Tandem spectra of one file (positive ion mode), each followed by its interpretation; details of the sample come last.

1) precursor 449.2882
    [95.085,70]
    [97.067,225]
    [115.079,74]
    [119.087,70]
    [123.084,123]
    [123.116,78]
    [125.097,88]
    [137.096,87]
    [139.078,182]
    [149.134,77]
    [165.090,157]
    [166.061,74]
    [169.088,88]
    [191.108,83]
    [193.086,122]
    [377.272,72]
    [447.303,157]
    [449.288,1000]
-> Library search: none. No formula scored well. Low-mass fragments fit 125.097 C8H13O+, 95.085 C7H11+. RT = 5.2 min

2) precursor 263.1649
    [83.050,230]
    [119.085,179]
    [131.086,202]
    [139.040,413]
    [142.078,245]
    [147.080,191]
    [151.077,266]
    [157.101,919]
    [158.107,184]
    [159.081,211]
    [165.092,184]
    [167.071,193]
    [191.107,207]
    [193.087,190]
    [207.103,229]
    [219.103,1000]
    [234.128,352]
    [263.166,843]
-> Likely formula C16H22O3 ([M+H]+, ion C16H23O3+). RT = 5.2 min.
Assigned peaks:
m/z 263.166 C16H23O3+ (precursor)
m/z 219.103 C13H15O3+
m/z 207.103 C12H15O3+
m/z 193.087 C11H13O3+
m/z 191.107 C12H15O2+
m/z 167.071 C9H11O3+
m/z 165.092 C10H13O2+
m/z 159.081 C11H11O+
m/z 157.101 C12H13+
m/z 151.077 C9H11O2+
m/z 147.080 C10H11O+
m/z 142.078 C11H10+•
m/z 139.040 C7H7O3+
m/z 131.086 C10H11+
m/z 119.085 C9H11+
m/z 83.050 C5H7O+

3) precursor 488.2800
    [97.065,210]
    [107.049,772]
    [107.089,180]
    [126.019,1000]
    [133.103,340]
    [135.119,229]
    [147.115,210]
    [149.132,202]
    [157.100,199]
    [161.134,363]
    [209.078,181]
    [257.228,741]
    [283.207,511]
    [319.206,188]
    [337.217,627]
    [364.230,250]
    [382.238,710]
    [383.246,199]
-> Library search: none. No formula scored well. Low-mass fragments fit 161.134 C12H17+, 149.132 C11H17+, 126.019 C5H4NO3+. RT = 5.6 min

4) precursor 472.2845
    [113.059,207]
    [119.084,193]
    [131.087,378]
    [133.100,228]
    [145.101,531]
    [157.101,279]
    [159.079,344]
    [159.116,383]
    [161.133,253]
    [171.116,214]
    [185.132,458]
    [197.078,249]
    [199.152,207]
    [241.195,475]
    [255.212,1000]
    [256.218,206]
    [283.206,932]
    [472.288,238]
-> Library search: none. No formula scored well. Low-mass fragments fit 161.133 C12H17+, 157.101 C12H13+, 145.101 C11H13+, 131.087 C10H11+. RT = 5.6 min

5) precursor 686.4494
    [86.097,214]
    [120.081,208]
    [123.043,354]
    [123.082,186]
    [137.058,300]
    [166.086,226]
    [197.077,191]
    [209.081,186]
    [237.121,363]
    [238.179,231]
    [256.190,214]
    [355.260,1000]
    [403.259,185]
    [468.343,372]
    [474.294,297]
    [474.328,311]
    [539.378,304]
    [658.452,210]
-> Tentative composition C37H60N5O7+. RT = 5.4 min.
Assigned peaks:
m/z 658.452 C36H60N5O6+
m/z 474.328 C22H44N5O6+
m/z 468.343 C25H46N3O5+
m/z 403.259 C23H35N2O4+
m/z 355.260 C19H35N2O4+
m/z 197.077 C5H13N2O6+
m/z 166.086 C9H12NO2+
m/z 120.081 C8H10N+
m/z 86.097 C5H12N+
Structure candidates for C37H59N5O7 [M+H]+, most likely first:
Chrysogeamide C, CCCCCCC(C)C1CC(=O)NCC(=O)NC(CC(C)C)C(=O)NC(CC(C)C)C(=O)NC(C)C(=O)NC(Cc2ccccc2)C(=O)O1, p=0.36
CCCCC(C)CC(C)C1CC(=O)NCC(=O)NC(C(C)C)C(=O)NC(CC(C)C)C(=O)NC(C)C(=O)NC(Cc2ccccc2)C(=O)O1 (in silico), p=0.03
not listed, p=0.61

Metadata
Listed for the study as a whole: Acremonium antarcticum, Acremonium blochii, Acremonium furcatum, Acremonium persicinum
Instrument: impact HD
Preparation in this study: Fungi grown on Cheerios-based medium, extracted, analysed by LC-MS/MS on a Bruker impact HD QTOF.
Medium: Cheerios-based medium
Method: LC-MS/MS, Bruker impact HD
Project: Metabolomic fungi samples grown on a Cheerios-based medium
